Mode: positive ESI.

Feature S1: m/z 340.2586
340.2586 <25> [C18H34N3O3+ precursor]  331.2520 <6>  323.0569 <15>  308.1975 <19>  277.2286 <14>  276.7270 <48>  243.1006 <11>  227.1753 <28> [C12H23N2O2+]  226.1917 <6> [C12H24N3O+]  213.1768 <8>  210.1485 <35> [C12H20NO2+]  209.1640 <10> [C12H21N2O+]  182.1534 <33> [C11H20NO+]  178.0567 <6>  167.1065 <8> [C10H15O2+]  141.1147 <14>  133.0648 <10> [C9H9O+]  128.0703 <10> [C6H10NO2+]  123.0439 <15> [C7H7O2+]  114.0913 <7> [C6H12NO+]  111.0438 <8> [C6H7O2+]  110.0599 <8> [C6H8NO+]  107.0491 <7> [C7H7O+]  100.1119 <100> [C6H14N+]  100.0755 <6> [C5H10NO+]  95.0854 <8> [C7H11+]  91.0541 <6> [C7H7+]  86.0961 <8> [C5H12N+]  83.0853 <16> [C6H11+]  83.0490 <10> [C5H7O+]  82.0648 <9> [C5H8N+]  81.0699 <10> [C6H9+]  71.0489 <9> [C4H7O+]  69.0697 <6> [C5H9+]  67.0542 <6> [C5H7+]  55.0543 <35> [C4H7+]
Likely formula C18H33N3O3 ([M+H]+, ion C18H34N3O3+). This scan alone may not settle the call. Confidence 0.72. RT 4.7 min.
Ranked candidates for C18H33N3O3 [M+H]+: O=C1CCCCCNC(=O)CCCCC(=O)NCCCCCCN1 (in silico): 0.14; O=C1CCCCCNC(=O)CCCCCNC(=O)CCCCCN1: 0.05; something else: 0.81

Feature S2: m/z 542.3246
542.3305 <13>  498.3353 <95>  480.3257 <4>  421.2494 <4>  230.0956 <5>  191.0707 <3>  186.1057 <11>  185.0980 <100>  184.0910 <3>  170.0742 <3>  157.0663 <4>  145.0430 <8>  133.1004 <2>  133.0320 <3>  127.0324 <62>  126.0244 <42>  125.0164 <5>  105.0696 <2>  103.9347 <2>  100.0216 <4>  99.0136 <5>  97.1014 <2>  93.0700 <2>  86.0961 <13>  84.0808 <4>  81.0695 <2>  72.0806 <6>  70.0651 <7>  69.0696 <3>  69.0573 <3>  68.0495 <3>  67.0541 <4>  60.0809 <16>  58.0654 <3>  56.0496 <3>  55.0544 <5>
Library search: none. Formula: undetermined. Precursor loses CO2 to 498.3353. By mass alone: 86.0961 C5H12N+, 72.0806 C4H10N+, 70.0651 C4H8N+, 60.0809 C3H10N+, 55.0544 C4H7+. RT 4.7 min.

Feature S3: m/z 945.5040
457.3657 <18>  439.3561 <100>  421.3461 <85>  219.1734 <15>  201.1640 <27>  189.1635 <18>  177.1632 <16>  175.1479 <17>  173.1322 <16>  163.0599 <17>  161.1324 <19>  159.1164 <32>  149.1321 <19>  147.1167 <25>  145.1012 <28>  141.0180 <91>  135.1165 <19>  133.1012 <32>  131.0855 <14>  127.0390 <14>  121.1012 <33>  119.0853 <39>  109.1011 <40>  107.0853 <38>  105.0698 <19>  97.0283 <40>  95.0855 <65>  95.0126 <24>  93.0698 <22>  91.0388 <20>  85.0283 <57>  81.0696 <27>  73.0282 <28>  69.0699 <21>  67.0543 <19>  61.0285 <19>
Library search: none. Formula: undetermined. By mass alone: 173.1322 C13H17+, 161.1324 C12H17+, 159.1164 C12H15+, 149.1321 C11H17+, 147.1167 C11H15+, 145.1012 C11H13+, 135.1165 C10H15+, 133.1012 C10H13+, 131.0855 C10H11+, 127.0390 C6H7O3+, 121.1012 C9H13+, 119.0853 C9H11+, 109.1011 C8H13+, 107.0853 C8H11+, 105.0698 C8H9+, 97.0283 C5H5O2+, 95.0855 C7H11+, 95.0126 C5H3O2+, 93.0698 C7H9+, 91.0388 C3H7O3+, 85.0283 C4H5O2+, 81.0696 C6H9+, 73.0282 C3H5O2+, 69.0699 C5H9+, 67.0543 C5H7+, 61.0285 C2H5O2+. RT 4.7 min.

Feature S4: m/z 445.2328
445.2319 <41> [C24H33N2O6+ precursor]  267.1698 <46> [C14H23N2O3+]  250.1433 <59> [C14H20NO3+]  249.1591 <3>  179.0701 <15> [C10H11O3+]  137.0596 <100> [C8H9O2+]  86.0960 <2>  72.0807 <68> [C4H10N+]  55.0544 <2>
[M+H]+ of C24H32N2O6; best candidate, uncertain: JBIR-94, COc1cc(CCC(=O)NCCCCNC(=O)CCc2ccc(O)c(OC)c2)ccc1O. Likely class: Phenols. Confidence 0.69. RT 4.7 min.
Ranked candidates for C24H32N2O6 [M+H]+: JBIR-94, COc1cc(CCC(=O)NCCCCNC(=O)CCc2ccc(O)c(OC)c2)ccc1O: 0.69; something else: 0.31

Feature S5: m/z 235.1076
235.1075 <100> [C12H15N2O3+ precursor]  217.1593 <2>  217.1197 <4>  217.0970 <58> [C12H13N2O2+ (loss of H2O)]  202.0743 <3>  191.0813 <71> [C10H11N2O2+ (loss of C2H4O)]  189.1275 <2>  189.1025 <14> [C11H13N2O+ (loss of CH2O2)]  175.1121 <4>  174.0787 <3>  173.0704 <18> [C10H9N2O+ (loss of C2H6O2)]  161.1071 <8> [C10H13N2+ (loss of C2H2O3)]  161.0959 <2>  147.0914 <29> [C9H11N2+ (loss of C3H4O3)]  146.0965 <2>  145.0762 <11> [C9H9N2+ (loss of C3H6O3)]  143.0852 <2>  135.0905 <2>  133.1013 <3> [C10H13+]  133.0643 <2>  121.0653 <2>  120.0809 <3> [C8H10N+]  119.0855 <4> [C9H11+]  118.0652 <9> [C8H8N+]  117.0697 <2>  109.0646 <2>  107.0853 <2>  105.0698 <4> [C8H9+]  95.0856 <2>  95.0489 <2>  93.0699 <3> [C7H9+]  91.0541 <6> [C7H7+]  81.0697 <4> [C6H9+]  79.0540 <3> [C6H7+]  67.0543 <2>  55.0544 <3> [C4H7+]
[M+H]+ of C12H14N2O3; best candidate, uncertain: 4-(2-hydroxyethyl)-6,7-dimethyl-1H-quinoxaline-2,3-dione, Cc1cc2[nH]c(=O)c(=O)n(CCO)c2cc1C. Confidence 0.57. RT 4.5 min.
Ranked candidates for C12H14N2O3 [M+H]+: 4-(2-hydroxyethyl)-6,7-dimethyl-1H-quinoxaline-2,3-dione, Cc1cc2[nH]c(=O)c(=O)n(CCO)c2cc1C: 0.57; something else: 0.43

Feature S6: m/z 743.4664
611.4111 <7> [C30H55N6O7+]  593.3981 <5>  512.3448 <7>  498.3297 <5>  494.3322 <16>  480.3187 <3>  466.3409 <2>  446.2587 <2>  399.2588 <10>  381.2504 <11>  351.8744 <2>  314.2032 <2>  310.2103 <4>  298.2121 <3>  268.1637 <4>  253.1915 <2>  232.1283 <3>  225.1965 <2>  215.1381 <8> [C10H19N2O3+]  197.1273 <8> [C10H17N2O2+]  187.1439 <13> [C9H19N2O2+]  185.1644 <4> [C10H21N2O+]  185.1286 <12> [C9H17N2O2+]  157.1332 <29> [C8H17N2O+]  133.0608 <4> [C4H9N2O3+]  101.0705 <2>  86.0963 <100> [C5H12N+]  84.0442 <3>  74.0599 <4>  72.0807 <12> [C4H10N+]  70.0650 <9> [C4H8N+]  69.0697 <3>
Likely formula C34H62N8O10 ([M+H]+, ion C34H63N8O10+). Likely class: Carboxylic acids and derivatives. Confidence 0.89. RT 4.5 min.

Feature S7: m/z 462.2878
277.2161 <2>  189.1120 <5> [C9H17O4+]  150.0581 <100> [C5H12NO2S+]  133.0316 <43> [C5H9O2S+]  126.0217 <3>  125.0955 <3>  107.0853 <4>  104.0527 <53> [C4H10NS+]  102.0549 <9> [C4H8NO2+]  99.0802 <3>  97.1011 <7> [C7H13+]  95.0853 <3>  93.0697 <3>  87.0261 <4>  83.0856 <3>  81.0697 <4> [C6H9+]  79.0541 <3>  74.0598 <2>  74.0234 <2>  71.0855 <4>  67.0542 <3>  61.0107 <16> [C2H5S+]  56.0497 <32> [C3H6N+]  55.0544 <7> [C4H7+]
Tentative composition C23H44NO6S+. Confidence 0.72. RT 4.6 min.

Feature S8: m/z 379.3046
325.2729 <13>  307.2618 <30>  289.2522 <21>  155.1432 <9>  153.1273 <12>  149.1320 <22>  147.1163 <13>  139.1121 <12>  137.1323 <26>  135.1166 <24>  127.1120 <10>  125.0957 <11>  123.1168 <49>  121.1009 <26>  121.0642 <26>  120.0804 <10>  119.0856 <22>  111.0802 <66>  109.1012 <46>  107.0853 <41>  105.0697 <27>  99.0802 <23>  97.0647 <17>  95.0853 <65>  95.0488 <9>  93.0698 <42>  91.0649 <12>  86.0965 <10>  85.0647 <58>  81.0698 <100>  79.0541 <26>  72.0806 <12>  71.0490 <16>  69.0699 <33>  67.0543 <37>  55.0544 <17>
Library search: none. Formula: undetermined. Precursor loses 3 H2O to 325.2729. By mass alone: 155.1432 C10H19O+, 153.1273 C10H17O+, 149.1320 C11H17+, 147.1163 C11H15+, 139.1121 C9H15O+, 137.1323 C10H17+, 135.1166 C10H15+, 127.1120 C8H15O+, 125.0957 C8H13O+, 123.1168 C9H15+, 121.1009 C9H13+, 120.0804 C8H10N+, 119.0856 C9H11+, 111.0802 C7H11O+, 109.1012 C8H13+, 107.0853 C8H11+, 105.0697 C8H9+, 99.0802 C6H11O+, 97.0647 C6H9O+, 95.0853 C7H11+, 95.0488 C6H7O+, 93.0698 C7H9+, 86.0965 C5H12N+, 85.0647 C5H9O+, 81.0698 C6H9+, 79.0541 C6H7+, 72.0806 C4H10N+, 71.0490 C4H7O+, 69.0699 C5H9+, 67.0543 C5H7+, 55.0544 C4H7+. RT 4.7 min.

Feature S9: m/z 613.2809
516.2993 <16> [C26H46NO7S+ (loss of H3NO3S)]  498.2876 <40>  480.2761 <56>  462.2660 <100>  337.2520 <38>  319.2412 <19>  241.1946 <9> [C18H25+]  227.1785 <9> [C17H23+]  227.1426 <15> [C16H19O+]  213.1635 <12> [C16H21+]  209.1324 <16>  208.0631 <12> [C7H14NO4S+]  199.1480 <12> [C15H19+]  185.1308 <14>  183.1164 <7> [C14H15+]  171.1154 <8>  159.1166 <12> [C12H15+]  157.1333 <13> [C8H17N2O+]  157.1008 <8> [C12H13+]  145.1009 <11> [C11H13+]  133.1009 <10> [C10H13+]  131.0853 <9> [C10H11+]  126.0217 <66> [C2H8NO3S+]  120.0805 <11> [C8H10N+]  119.0853 <10> [C9H11+]  110.0710 <15>  105.0698 <11> [C8H9+]  95.0852 <8> [C7H11+]  93.0698 <9> [C7H9+]  86.0963 <59> [C5H12N+]  84.0807 <7> [C5H10N+]  81.0696 <8> [C6H9+]  72.0807 <15> [C4H10N+]  70.0651 <34> [C4H8N+]  69.0700 <7> [C5H9+]  55.0544 <7> [C4H7+]
The ion is C26H49N2O10S2+. Likely class: Steroids and steroid derivatives. Confidence 0.93. RT 4.5 min.

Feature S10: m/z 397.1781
379.2947 <4>  235.1518 <3>  234.1485 <100> [C14H20NO2+]  216.1381 <14> [C14H18NO+]  192.1382 <11> [C12H18NO+]  188.1066 <6> [C12H14NO+]  176.1069 <11> [C11H14NO+]  164.1068 <2>  150.0912 <4> [C9H12NO+]  148.0755 <13> [C9H10NO+]  147.0676 <2>  137.0839 <3>  81.0697 <2>  72.0807 <3>  70.0650 <2>  59.0493 <6> [C3H7O+]
Tentative composition C19H29N2O5S+. Confidence 0.56. RT 4.8 min.

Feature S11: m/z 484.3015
484.3009 <100> [C24H42N3O7+ precursor]  466.2895 <3>  438.2953 <12> [C23H40N3O5+ (loss of CH2O2)]  420.2833 <5> [C23H38N3O4+ (loss of CH2O2 + H2O)]  156.0766 <21> [C6H10N3O2+]  145.1010 <2>  139.1115 <2>  126.0219 <3>  121.1010 <2>  112.0867 <4> [C5H10N3+]  111.0551 <2>  110.0711 <73> [C5H8N3+]  107.0490 <2>  105.0699 <2>  97.1009 <2>  95.0854 <3> [C7H11+]  95.0602 <11> [C5H7N2+]  95.0491 <1>  93.0696 <2>  93.0446 <3> [C5H5N2+]  91.0633 <2>  86.0963 <2>  83.0853 <2>  83.0602 <9> [C4H7N2+]  83.0490 <2>  81.0697 <4> [C6H9+]  81.0333 <3> [C5H5O+]  79.0539 <2>  71.0854 <3>  69.0697 <3> [C5H9+]  67.0542 <5> [C5H7+]  55.0544 <5> [C4H7+]
Likely formula C24H41N3O7 ([M+H]+, ion C24H42N3O7+). Likely class: Carboxylic acids and derivatives. This scan alone may not settle the call. Confidence 0.77. RT 4.7 min.

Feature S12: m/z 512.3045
476.2835 <9> [C27H42NO4S+ (loss of 2 H2O)]  458.2714 <35> [C27H40NO3S+ (loss of 3 H2O)]  335.2360 <70> [C24H31O+]  317.2253 <9> [C24H29+]  280.9482 <4>  261.1631 <9> [C20H21+]  255.1747 <6> [C18H23O+]  253.1587 <10> [C18H21O+]  252.1852 <4>  227.1417 <5> [C16H19O+]  215.1384 <11>  209.1313 <9> [C16H17+]  206.0846 <36> [C8H16NO3S+]  199.1479 <8> [C15H19+]  197.1332 <5>  184.0724 <4>  181.1009 <5> [C14H13+]  157.1007 <6> [C12H13+]  155.0851 <6> [C12H11+]  143.0851 <7> [C11H11+]  131.0855 <6> [C10H11+]  124.9992 <4>  124.0425 <100> [C3H10NO2S+]  107.0162 <6> [C3H7O2S+]  105.0698 <5> [C8H9+]  95.0853 <15> [C7H11+]  93.0699 <6> [C7H9+]  86.0962 <25> [C5H12N+]  85.0644 <4>  84.0808 <5> [C5H10N+]  83.0852 <4> [C6H11+]  72.0807 <4> [C4H10N+]  70.0650 <29> [C4H8N+]  69.0698 <4>  67.0542 <5> [C5H7+]  55.0543 <15> [C4H7+]
Tentative composition C27H46NO6S+. Likely class: Steroids and steroid derivatives. Confidence 0.71. RT 4.6 min.
Ranked candidates for C27H45NO6S [M+H]+: CC(CCC(=O)NCCS(C)(=O)=O)C1CCC2C3C(=O)CC4CC(O)CCC4(C)C3CC(O)C12C (in silico): 0.21; something else: 0.79

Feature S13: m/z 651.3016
651.2995 <17> [C34H43N4O9+ precursor]  619.2745 <100> [C33H39N4O8+ (loss of CH4O)]  601.2653 <9> [C33H37N4O7+ (loss of CH6O2)]  510.2224 <38> [C27H32N3O7+]  478.1960 <61> [C26H28N3O6+]  385.1376 <21> [C20H21N2O6+]  371.1588 <23> [C20H23N2O5+]  369.1430 <21> [C20H21N2O5+]  339.1329 <55> [C19H19N2O4+]  338.1252 <27> [C19H18N2O4+•]  337.1171 <81> [C19H17N2O4+]  313.1176 <12> [C17H17N2O4+]  311.1384 <10> [C18H19N2O3+]  310.1304 <18> [C18H18N2O3+•]  309.1224 <51> [C18H17N2O3+]  307.1641 <12> [C16H23N2O4+]  297.1224 <49> [C17H17N2O3+]  293.1276 <9> [C18H17N2O2+]  291.1115 <8> [C18H15N2O2+]  279.1118 <71> [C17H15N2O2+]  265.1328 <30> [C17H17N2O+]  263.1172 <20> [C17H15N2O+]  251.1174 <10> [C16H15N2O+]  239.1170 <11> [C15H15N2O+]  238.1097 <8>  204.0652 <10> [C11H10NO3+]  176.0705 <11> [C10H10NO2+]  174.0546 <11> [C10H8NO2+]  166.0860 <60> [C9H12NO2+]  164.0702 <16> [C9H10NO2+]  148.0755 <8> [C9H10NO+]  140.0704 <31> [C7H10NO2+]  136.0753 <16> [C8H10NO+]  124.0753 <10> [C7H10NO+]  122.0597 <14> [C7H8NO+]  110.0599 <10> [C6H8NO+]
Likely formula C34H42N4O9 ([M+H]+, ion C34H43N4O9+). Likely class: Tetrapyrroles and derivatives. Confidence 0.81. RT 4.6 min.
Ranked candidates for C34H42N4O9 [M+H]+: COC(=O)C1C(=O)c2c([nH]c(CC3NC(=O)C(C)=C3CCO)c2C)C1c1[nH]c(CC2NC(=O)C(CCO)=C2C)c(C)c1CCC(=O)O (in silico): 0.06; COC(=O)C1C(=O)c2c([nH]c(Cc3[nH]c(C=O)c(C)c3CCO)c2C)C1c1[nH]c(CC2NC(=O)C(CO)C2C)c(C)c1CCC(=O)O (in silico): 0.04; something else: 0.90

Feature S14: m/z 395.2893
395.2921 <74> [C22H39N2O4+ precursor]  377.2794 <100> [C22H37N2O3+ (loss of H2O)]  377.2353 <9>  377.1273 <8>  359.2681 <36> [C22H35N2O2+ (loss of 2 H2O)]  342.2395 <11>  225.1628 <9>  215.1057 <11> [C14H15O2+]  201.0906 <10> [C13H13O2+]  169.1014 <8> [C13H13+]  149.0955 <10> [C10H13O+]  147.0802 <18> [C10H11O+]  145.1008 <9> [C11H13+]  131.0854 <9> [C10H11+]  123.1164 <8> [C9H15+]  121.1009 <16> [C9H13+]  120.0805 <8> [C8H10N+]  109.1011 <22> [C8H13+]  109.0647 <10> [C7H9O+]  107.0854 <17> [C8H11+]  107.0490 <11> [C7H7O+]  105.0696 <20> [C8H9+]  95.0855 <29> [C7H11+]  95.0491 <28> [C6H7O+]  93.0698 <34> [C7H9+]  91.0642 <10>  85.0650 <8> [C5H9O+]  84.0805 <11> [C5H10N+]  83.0488 <10> [C5H7O+]  81.0697 <35> [C6H9+]  79.0544 <28> [C6H7+]  72.0807 <55> [C4H10N+]  70.0650 <18> [C4H8N+]  69.0698 <12> [C5H9+]  67.0542 <24> [C5H7+]  55.0544 <14> [C4H7+]
Tentative composition C22H39N2O4+. This scan alone may not settle the call. Confidence 0.78. RT 4.6 min.

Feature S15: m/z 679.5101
679.5101 <100> [C36H67N6O6+ precursor]  661.4991 <7> [C36H65N6O5+ (loss of H2O)]  453.3431 <2>  452.3579 <2>  435.3324 <2>  336.2282 <4> [C18H30N3O3+]  326.2789 <6> [C18H36N3O2+]  309.2535 <2>  228.1596 <3> [C12H22NO3+]  227.1754 <4> [C12H23N2O2+]  226.1919 <6> [C12H24N3O+]  210.1485 <31> [C12H20NO2+]  209.1645 <30> [C12H21N2O+]  182.1537 <31> [C11H20NO+]  140.0699 <2>  139.0866 <5> [C7H11N2O+]  128.0706 <6> [C6H10NO2+]  127.0867 <2>  126.0916 <3>  120.0805 <3>  117.1386 <2>  114.0915 <4> [C6H12NO+]  112.0755 <2>  111.0438 <7> [C6H7O2+]  110.0599 <2>  100.1119 <74> [C6H14N+]  100.0755 <5> [C5H10NO+]  98.0964 <2>  86.0962 <5> [C5H12N+]  85.0649 <2>  84.0806 <3>  83.0853 <14> [C6H11+]  82.0649 <4> [C5H8N+]  72.0806 <3>  70.0650 <6> [C4H8N+]  55.0544 <17> [C4H7+]
[M+H]+ of C36H66N6O6; best candidate, uncertain: O=C1CCCCC(=O)NCCCCCCNC(=O)CCCCC(=O)NCCCCCCNC(=O)CCCCC(=O)NCCCCCCN1. Confidence 0.60. RT 4.6 min.
Ranked candidates for C36H66N6O6 [M+H]+: O=C1CCCCC(=O)NCCCCCCNC(=O)CCCCC(=O)NCCCCCCNC(=O)CCCCC(=O)NCCCCCCN1: 0.60; something else: 0.40

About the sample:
Sample origin: Mus musculus
Acquired on: Q Exactive
Preparation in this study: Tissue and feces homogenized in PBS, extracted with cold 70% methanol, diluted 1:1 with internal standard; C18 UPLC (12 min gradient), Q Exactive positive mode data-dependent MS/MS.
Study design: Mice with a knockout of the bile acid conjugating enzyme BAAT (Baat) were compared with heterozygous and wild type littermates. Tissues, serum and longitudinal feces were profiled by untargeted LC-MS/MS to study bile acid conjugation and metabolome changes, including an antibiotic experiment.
Material: feces
Extract: 70% methanol
Genotype: Baat knockout
Data set: BAAT knockout mouse metabolome
MassIVE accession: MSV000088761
